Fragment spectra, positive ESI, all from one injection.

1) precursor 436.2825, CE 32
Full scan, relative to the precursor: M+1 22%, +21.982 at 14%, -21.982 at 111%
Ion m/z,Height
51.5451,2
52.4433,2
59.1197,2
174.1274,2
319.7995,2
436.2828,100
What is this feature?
Ion formula C26H39NNaO3+; adduct and structure open. Another ion of the same compound would help confirm this. RT = 13.2 min

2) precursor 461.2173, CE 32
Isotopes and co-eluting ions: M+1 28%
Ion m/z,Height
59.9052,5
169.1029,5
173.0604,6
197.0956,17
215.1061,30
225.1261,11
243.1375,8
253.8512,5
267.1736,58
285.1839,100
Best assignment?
Ion C25H33O8+, likely [M+H]+ of C25H32O8; structure open. RT = 13.2 min

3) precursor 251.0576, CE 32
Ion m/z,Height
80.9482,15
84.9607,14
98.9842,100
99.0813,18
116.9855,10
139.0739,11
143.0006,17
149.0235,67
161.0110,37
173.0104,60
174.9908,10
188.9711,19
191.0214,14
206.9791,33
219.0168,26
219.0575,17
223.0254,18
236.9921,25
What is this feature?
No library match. Formula: undetermined. Precursor loses C6H6 to 173.0104. The spectrum may be mixed. RT = 13.2 min

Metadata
Organism or sample type: Homo sapiens
Instrument: Thermo Q Exactive HF-X Orbitrap
Run type: standard
Material: NIST SRM 1950 blood plasma
Sample: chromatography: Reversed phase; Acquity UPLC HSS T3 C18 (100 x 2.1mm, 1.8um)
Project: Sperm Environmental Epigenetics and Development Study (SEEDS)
